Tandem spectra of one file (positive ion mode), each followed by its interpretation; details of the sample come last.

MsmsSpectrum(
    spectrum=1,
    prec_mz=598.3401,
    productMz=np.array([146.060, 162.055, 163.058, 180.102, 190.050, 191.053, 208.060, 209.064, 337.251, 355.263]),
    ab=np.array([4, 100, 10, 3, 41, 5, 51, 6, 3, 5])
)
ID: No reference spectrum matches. Candidate ion formulas, none certain: C31H52NO8S+ (score 0.23, explains 100%); C34H48NO8+ (score 0.18, explains 93%). Retention 5.6 min.

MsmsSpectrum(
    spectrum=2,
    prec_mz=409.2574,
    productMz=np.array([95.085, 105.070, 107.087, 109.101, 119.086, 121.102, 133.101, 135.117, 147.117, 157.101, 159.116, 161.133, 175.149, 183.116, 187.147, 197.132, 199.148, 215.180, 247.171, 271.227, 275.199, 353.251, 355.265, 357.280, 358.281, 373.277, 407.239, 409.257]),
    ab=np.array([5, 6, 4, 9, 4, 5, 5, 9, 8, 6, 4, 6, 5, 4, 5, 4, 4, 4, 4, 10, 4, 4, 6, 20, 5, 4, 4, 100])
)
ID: Best ion formula, uncertain: C23H37O6+. A better scan would help confirm this. (p = 0.75). Retention 5.6 min.
Ranked candidates for C23H36O6 [M+H]+: Mevinic acid, CCC(C)C(=O)OC1CCC=C2C=CC(C)C(CCC(O)CC(O)CC(=O)O)C21, p=17% | something else, p=83%
Peak formulas, by exact mass: 95.085: C7H11+ | 105.070: C8H9+ | 107.087: C8H11+ | 109.101: C8H13+ | 119.086: C9H11+ | 121.102: C9H13+ | 133.101: C10H13+ | 135.117: C10H15+ | 147.117: C11H15+ | 157.101: C12H13+ | 159.116: C12H15+ | 161.133: C12H17+ | 175.149: C13H19+ | 183.116: C14H15+ | 187.147: C14H19+ | 197.132: C15H17+ | 199.148: C15H19+ | 215.180: C16H23+ | 247.171: C16H23O2+ | 271.227: C16H31O3+ | 275.199: C18H27O2+ | 409.257: C23H37O6+ (precursor)

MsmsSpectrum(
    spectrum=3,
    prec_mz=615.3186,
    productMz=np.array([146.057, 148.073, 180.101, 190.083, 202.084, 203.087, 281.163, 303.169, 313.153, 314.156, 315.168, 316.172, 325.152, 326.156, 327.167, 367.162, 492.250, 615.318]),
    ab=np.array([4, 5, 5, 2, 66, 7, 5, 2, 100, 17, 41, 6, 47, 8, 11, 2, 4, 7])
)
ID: Tentatively Urobilinogen, CCC1=C(C)C(Cc2[nH]c(Cc3[nH]c(CC4NC(=O)C(C)=C4CC)c(C)c3CCC(=O)O)c(CCC(=O)O)c2C)NC1=O (C33H44N4O6, [M+Na]+). Class: Tetrapyrroles and derivatives. (p = 0.57). Retention 5.4 min.
Ranked candidates for C33H44N4O6 [M+Na]+: Urobilinogen, CCC1=C(C)C(Cc2[nH]c(Cc3[nH]c(CC4NC(=O)C(C)=C4CC)c(C)c3CCC(=O)O)c(CCC(=O)O)c2C)NC1=O, p=57% | CCC1=C(C)C(Cc2[nH]c(Cc3[nH]c(CC4NC(=O)C(CC)=C4C)c(C)c3CCC(=O)O)c(CCC(=O)O)c2C)NC1=O, p=16% | something else, p=27%
Peak formulas, by exact mass: 148.073: C7H11NNaO+ | 180.101: C10H14NO2+ | 615.318: C33H44N4NaO6+ (precursor)

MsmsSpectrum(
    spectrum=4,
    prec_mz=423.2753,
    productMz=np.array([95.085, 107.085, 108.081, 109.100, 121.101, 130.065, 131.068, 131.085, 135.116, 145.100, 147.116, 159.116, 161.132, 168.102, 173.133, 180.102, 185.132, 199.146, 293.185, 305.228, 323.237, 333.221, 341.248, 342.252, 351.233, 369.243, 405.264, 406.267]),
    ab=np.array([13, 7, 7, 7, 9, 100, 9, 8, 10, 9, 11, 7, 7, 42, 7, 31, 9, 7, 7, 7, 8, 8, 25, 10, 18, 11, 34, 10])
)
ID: Best ion formula, uncertain: C24H39O6+. A better scan would help confirm this. Much of the strong signal is not assigned to this ion. Retention 5.2 min.

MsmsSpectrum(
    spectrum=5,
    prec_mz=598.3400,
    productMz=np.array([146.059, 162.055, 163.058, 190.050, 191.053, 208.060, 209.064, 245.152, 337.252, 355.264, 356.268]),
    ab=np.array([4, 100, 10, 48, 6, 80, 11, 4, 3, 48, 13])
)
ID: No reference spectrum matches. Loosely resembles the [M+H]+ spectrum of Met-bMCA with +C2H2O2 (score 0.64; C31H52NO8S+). Candidate ion formulas, none certain: C31H52NO8S+ (score 0.17, explains 100%). Retention 5.9 min.

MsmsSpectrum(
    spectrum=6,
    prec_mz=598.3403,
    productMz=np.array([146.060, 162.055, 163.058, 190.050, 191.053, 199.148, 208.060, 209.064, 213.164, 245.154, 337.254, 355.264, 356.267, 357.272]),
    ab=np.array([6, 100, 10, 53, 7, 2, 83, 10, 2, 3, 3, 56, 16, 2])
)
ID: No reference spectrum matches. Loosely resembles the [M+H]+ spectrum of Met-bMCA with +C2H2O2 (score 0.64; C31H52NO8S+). Candidate ion formulas, none certain: C31H52NO8S+ (score 0.19, explains 100%). Retention 5.9 min.

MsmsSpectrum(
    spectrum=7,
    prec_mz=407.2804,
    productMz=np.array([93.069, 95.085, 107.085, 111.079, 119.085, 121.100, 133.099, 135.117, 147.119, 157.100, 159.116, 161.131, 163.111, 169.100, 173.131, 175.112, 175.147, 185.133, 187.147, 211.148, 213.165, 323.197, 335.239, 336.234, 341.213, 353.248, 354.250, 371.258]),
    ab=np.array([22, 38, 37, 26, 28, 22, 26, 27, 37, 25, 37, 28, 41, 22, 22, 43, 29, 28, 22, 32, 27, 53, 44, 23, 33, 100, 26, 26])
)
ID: [M+H]+ of C24H38O5; a weak lead is CC(CCC(=O)O)C1CCC2C3C(=O)C(O)C4CC(O)CCC4(C)C3CCC12C or something close to it. Class: Steroids and steroid derivatives. (p = 0.60). Retention 5.4 min.
Peak formulas, by exact mass: 93.069: C7H9+ | 95.085: C7H11+ | 107.085: C8H11+ | 111.079: C7H11O+ | 119.085: C9H11+ | 121.100: C9H13+ | 133.099: C10H13+ | 135.117: C10H15+ | 157.100: C12H13+ | 159.116: C12H15+ | 161.131: C12H17+ | 163.111: C11H15O+ | 169.100: C13H13+ | 173.131: C13H17+ | 175.112: C12H15O+ | 175.147: C13H19+ | 185.133: C14H17+ | 187.147: C14H19+ | 211.148: C16H19+ | 213.165: C16H21+ | 323.197: C22H27O2+ (C2H12O3 lost) | 335.239: C24H31O+ (H8O4 lost) | 341.213: C22H29O3+ (C2H10O2 lost) | 353.248: C24H33O2+ (3 H2O lost) | 371.258: C24H35O3+ (2 H2O lost)

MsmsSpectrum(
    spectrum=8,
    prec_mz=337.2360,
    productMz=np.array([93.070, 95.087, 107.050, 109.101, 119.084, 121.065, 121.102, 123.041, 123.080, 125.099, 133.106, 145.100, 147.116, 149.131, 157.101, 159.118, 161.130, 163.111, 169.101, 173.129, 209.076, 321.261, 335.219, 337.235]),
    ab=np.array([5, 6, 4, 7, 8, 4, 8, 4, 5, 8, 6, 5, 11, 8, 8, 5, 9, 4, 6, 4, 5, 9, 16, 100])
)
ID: Likely formula C18H34O4 ([M+Na]+, ion C18H34NaO4+). This ion alone may not settle the call. (p = 0.84). Retention 5.7 min.
Peak formulas, by exact mass: 93.070: C7H9+ | 95.087: C7H11+ | 107.050: C7H7O+ | 109.101: C8H13+ | 121.065: C8H9O+ | 121.102: C9H13+ | 123.041: C5H8NaO2+ | 123.080: C8H11O+ | 147.116: C11H15+ | 157.101: C12H13+ | 159.118: C12H15+ | 163.111: C11H15O+ | 209.076: C9H14NaO4+ | 337.235: C18H34NaO4+ (precursor)

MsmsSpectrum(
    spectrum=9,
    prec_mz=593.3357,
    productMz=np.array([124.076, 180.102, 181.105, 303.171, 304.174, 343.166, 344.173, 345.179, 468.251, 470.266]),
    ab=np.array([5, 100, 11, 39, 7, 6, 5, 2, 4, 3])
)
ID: Tentatively Urobilinogen, CCC1=C(C)C(Cc2[nH]c(Cc3[nH]c(CC4NC(=O)C(C)=C4CC)c(C)c3CCC(=O)O)c(CCC(=O)O)c2C)NC1=O (C33H44N4O6, [M+H]+). (p = 0.65). Retention 5.4 min.
Ranked candidates for C33H44N4O6 [M+H]+: Urobilinogen, CCC1=C(C)C(Cc2[nH]c(Cc3[nH]c(CC4NC(=O)C(C)=C4CC)c(C)c3CCC(=O)O)c(CCC(=O)O)c2C)NC1=O, p=65% | CCC1=C(C)C(Cc2[nH]c(Cc3[nH]c(CC4NC(=O)C(CC)=C4C)c(C)c3CCC(=O)O)c(CCC(=O)O)c2C)NC1=O, p=6% | something else, p=29%
Peak formulas, by exact mass: 124.076: C7H10NO+ | 180.102: C10H14NO2+ | 344.173: C22H22N3O+

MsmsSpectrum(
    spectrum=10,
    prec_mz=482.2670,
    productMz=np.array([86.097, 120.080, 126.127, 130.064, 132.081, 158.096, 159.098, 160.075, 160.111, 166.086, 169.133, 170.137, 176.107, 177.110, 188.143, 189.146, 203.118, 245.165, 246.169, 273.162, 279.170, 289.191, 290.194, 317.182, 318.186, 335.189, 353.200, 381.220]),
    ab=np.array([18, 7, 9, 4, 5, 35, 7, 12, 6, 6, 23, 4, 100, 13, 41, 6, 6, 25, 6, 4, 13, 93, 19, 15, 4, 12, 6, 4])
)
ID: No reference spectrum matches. Formula: undetermined. Fragments with one fitting formula: 126.127 C8H16N+, 86.097 C5H12N+. Commonly read as 86.097 (leucine or isoleucine immonium), though other structures fit. Retention 5.2 min.

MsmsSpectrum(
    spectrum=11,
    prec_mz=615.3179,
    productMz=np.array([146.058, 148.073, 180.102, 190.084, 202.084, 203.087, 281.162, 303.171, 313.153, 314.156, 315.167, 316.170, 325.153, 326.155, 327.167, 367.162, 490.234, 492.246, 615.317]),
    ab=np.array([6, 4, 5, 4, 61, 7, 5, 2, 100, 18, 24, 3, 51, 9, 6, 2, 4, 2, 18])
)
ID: Likely Urobilinogen, CCC1=C(C)C(Cc2[nH]c(Cc3[nH]c(CC4NC(=O)C(C)=C4CC)c(C)c3CCC(=O)O)c(CCC(=O)O)c2C)NC1=O (C33H44N4O6, [M+Na]+). Class: Tetrapyrroles and derivatives. (p = 0.72). Retention 5.5 min.
Ranked candidates for C33H44N4O6 [M+Na]+: Urobilinogen, CCC1=C(C)C(Cc2[nH]c(Cc3[nH]c(CC4NC(=O)C(C)=C4CC)c(C)c3CCC(=O)O)c(CCC(=O)O)c2C)NC1=O, p=72% | CCC1=C(C)C(Cc2[nH]c(Cc3[nH]c(CC4NC(=O)C(CC)=C4C)c(C)c3CCC(=O)O)c(CCC(=O)O)c2C)NC1=O, p=8% | something else, p=20%
Peak formulas, by exact mass: 146.058: C7H9NNaO+ | 148.073: C7H11NNaO+ | 180.102: C10H14NO2+ | 615.317: C33H44N4NaO6+ (precursor)

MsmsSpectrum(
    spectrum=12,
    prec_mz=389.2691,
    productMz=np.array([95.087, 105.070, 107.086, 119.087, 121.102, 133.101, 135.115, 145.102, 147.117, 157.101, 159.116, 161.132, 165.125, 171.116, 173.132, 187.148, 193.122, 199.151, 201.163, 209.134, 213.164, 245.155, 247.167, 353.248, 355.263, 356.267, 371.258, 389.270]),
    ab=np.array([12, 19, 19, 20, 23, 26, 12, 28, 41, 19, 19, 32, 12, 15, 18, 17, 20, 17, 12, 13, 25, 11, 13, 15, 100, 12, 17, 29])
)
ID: The ion is C24H37O4+. Class: Steroids and steroid derivatives. (p = 1.00). Retention 5.3 min.
Peak formulas, by exact mass: 95.087: C7H11+ | 105.070: C8H9+ | 107.086: C8H11+ | 119.087: C9H11+ | 121.102: C9H13+ | 133.101: C10H13+ | 135.115: C10H15+ | 145.102: C11H13+ | 147.117: C11H15+ | 157.101: C12H13+ | 159.116: C12H15+ | 161.132: C12H17+ | 165.125: C11H17O+ | 171.116: C13H15+ | 173.132: C13H17+ | 187.148: C14H19+ | 193.122: C12H17O2+ | 201.163: C15H21+ | 209.134: C16H17+ | 213.164: C16H21+ | 245.155: C16H21O2+ | 247.167: C16H23O2+ | 353.248: C24H33O2+ (2 H2O lost) | 371.258: C24H35O3+ (H2O lost) | 389.270: C24H37O4+ (precursor)

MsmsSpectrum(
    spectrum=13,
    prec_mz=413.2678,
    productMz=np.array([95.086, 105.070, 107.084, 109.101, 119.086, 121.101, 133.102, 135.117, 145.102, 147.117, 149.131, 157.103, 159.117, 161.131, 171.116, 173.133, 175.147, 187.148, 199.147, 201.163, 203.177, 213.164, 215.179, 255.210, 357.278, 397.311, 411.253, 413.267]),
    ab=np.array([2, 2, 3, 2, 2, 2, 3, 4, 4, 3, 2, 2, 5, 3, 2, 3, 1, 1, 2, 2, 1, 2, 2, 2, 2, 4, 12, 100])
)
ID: Best ion formula, uncertain: C24H38NaO4+. A better scan would help confirm this. (p = 0.82). Retention 5.8 min.
Peak formulas, by exact mass: 95.086: C7H11+ | 105.070: C8H9+ | 109.101: C8H13+ | 119.086: C9H11+ | 121.101: C9H13+ | 133.102: C10H13+ | 135.117: C10H15+ | 145.102: C11H13+ | 147.117: C11H15+ | 159.117: C12H15+ | 161.131: C12H17+ | 171.116: C13H15+ | 173.133: C13H17+ | 187.148: C14H19+ | 213.164: C16H21+ | 413.267: C24H38NaO4+ (precursor)

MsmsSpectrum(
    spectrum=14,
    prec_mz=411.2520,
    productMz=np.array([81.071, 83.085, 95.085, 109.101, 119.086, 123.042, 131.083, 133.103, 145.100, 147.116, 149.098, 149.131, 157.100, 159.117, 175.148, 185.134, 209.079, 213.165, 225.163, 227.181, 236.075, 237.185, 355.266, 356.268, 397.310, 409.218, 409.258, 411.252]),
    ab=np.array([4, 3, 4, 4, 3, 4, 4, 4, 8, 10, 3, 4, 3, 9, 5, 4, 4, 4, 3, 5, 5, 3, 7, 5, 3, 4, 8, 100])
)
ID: Best ion formula, uncertain: C24H36NaO4+. A better scan would help confirm this. (p = 0.78). Retention 5.8 min.
Peak formulas, by exact mass: 81.071: C6H9+ | 83.085: C6H11+ | 109.101: C8H13+ | 119.086: C9H11+ | 145.100: C11H13+ | 159.117: C12H15+ | 175.148: C13H19+ | 185.134: C14H17+ | 213.165: C16H21+ | 225.163: C17H21+ | 237.185: C15H25O2+ | 411.252: C24H36NaO4+ (precursor)

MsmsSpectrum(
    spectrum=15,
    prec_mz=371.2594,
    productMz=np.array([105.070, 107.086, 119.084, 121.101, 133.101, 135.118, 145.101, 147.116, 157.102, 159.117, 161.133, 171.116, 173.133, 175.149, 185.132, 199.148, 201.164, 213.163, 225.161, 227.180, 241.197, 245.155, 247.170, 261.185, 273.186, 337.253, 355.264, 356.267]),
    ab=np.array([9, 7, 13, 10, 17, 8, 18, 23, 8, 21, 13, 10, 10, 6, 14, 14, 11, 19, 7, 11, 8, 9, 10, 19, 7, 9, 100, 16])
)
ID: The ion is C24H35O3+. Class: Steroids and steroid derivatives. (p = 1.00). Retention 5.8 min.
Peak formulas, by exact mass: 105.070: C8H9+ | 107.086: C8H11+ | 119.084: C9H11+ | 121.101: C9H13+ | 133.101: C10H13+ | 135.118: C10H15+ | 145.101: C11H13+ | 147.116: C11H15+ | 157.102: C12H13+ | 159.117: C12H15+ | 161.133: C12H17+ | 171.116: C13H15+ | 173.133: C13H17+ | 175.149: C13H19+ | 185.132: C14H17+ | 199.148: C15H19+ | 201.164: C15H21+ | 213.163: C16H21+ | 225.161: C17H21+ | 227.180: C17H23+ | 241.197: C18H25+ | 245.155: C16H21O2+ | 247.170: C16H23O2+ | 261.185: C17H25O2+ | 273.186: C18H25O2+ (C6H10O lost)

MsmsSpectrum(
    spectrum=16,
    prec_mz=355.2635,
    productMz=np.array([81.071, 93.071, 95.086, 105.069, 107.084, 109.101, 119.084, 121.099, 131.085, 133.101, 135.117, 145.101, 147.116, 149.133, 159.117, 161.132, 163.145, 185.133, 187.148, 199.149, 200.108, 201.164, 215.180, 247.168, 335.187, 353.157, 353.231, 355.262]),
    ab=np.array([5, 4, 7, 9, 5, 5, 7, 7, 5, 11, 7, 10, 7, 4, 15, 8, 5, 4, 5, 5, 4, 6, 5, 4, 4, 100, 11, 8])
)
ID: Best ion formula, uncertain: C24H35O2+. Much of the strong signal is not assigned to this ion. Retention 5.2 min.

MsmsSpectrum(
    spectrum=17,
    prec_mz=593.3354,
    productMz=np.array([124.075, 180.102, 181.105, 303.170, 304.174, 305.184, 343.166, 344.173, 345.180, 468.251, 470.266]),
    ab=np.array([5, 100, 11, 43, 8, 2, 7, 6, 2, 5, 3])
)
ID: Tentatively Urobilinogen, CCC1=C(C)C(Cc2[nH]c(Cc3[nH]c(CC4NC(=O)C(C)=C4CC)c(C)c3CCC(=O)O)c(CCC(=O)O)c2C)NC1=O (C33H44N4O6, [M+H]+). Class: Tetrapyrroles and derivatives. (p = 0.65). Retention 5.4 min.
Ranked candidates for C33H44N4O6 [M+H]+: Urobilinogen, CCC1=C(C)C(Cc2[nH]c(Cc3[nH]c(CC4NC(=O)C(C)=C4CC)c(C)c3CCC(=O)O)c(CCC(=O)O)c2C)NC1=O, p=65% | CCC1=C(C)C(Cc2[nH]c(Cc3[nH]c(CC4NC(=O)C(CC)=C4C)c(C)c3CCC(=O)O)c(CCC(=O)O)c2C)NC1=O, p=6% | something else, p=29%
Peak formulas, by exact mass: 124.075: C7H10NO+ | 180.102: C10H14NO2+ | 303.170: C17H23N2O3+ | 344.173: C22H22N3O+

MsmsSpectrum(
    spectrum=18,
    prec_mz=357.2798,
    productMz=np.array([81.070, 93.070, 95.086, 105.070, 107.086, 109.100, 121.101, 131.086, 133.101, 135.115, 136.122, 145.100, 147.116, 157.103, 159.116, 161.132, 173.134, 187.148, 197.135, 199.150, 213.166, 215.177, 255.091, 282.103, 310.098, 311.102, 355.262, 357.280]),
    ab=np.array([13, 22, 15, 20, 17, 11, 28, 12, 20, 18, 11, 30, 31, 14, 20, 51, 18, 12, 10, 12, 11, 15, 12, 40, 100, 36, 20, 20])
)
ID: Best ion formula, uncertain: C24H37O2+. Class: Steroids and steroid derivatives. (p = 0.84). Retention 5.8 min.
Peak formulas, by exact mass: 81.070: C6H9+ | 93.070: C7H9+ | 95.086: C7H11+ | 105.070: C8H9+ | 107.086: C8H11+ | 109.100: C8H13+ | 121.101: C9H13+ | 131.086: C10H11+ | 133.101: C10H13+ | 135.115: C10H15+ | 145.100: C11H13+ | 147.116: C11H15+ | 159.116: C12H15+ | 161.132: C12H17+ | 173.134: C13H17+ | 187.148: C14H19+ | 215.177: C16H23+ | 357.280: C24H37O2+ (precursor)

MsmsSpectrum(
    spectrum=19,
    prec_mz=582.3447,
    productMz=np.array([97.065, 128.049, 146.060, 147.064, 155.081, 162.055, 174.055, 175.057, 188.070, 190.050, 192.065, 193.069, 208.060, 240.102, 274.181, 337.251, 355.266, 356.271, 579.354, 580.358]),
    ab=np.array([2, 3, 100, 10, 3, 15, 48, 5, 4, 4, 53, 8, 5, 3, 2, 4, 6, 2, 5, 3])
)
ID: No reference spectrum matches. Candidate ion formulas, none certain: C34H48NO7+ (score 0.21, explains 87%). Retention 5.8 min.

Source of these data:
Source: Mus musculus
MS platform: maXis
Preparation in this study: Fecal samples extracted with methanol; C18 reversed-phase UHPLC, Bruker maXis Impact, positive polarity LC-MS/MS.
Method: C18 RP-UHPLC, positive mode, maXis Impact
Extract: methanol
Material: feces
Title: SEED Mouse Fecal
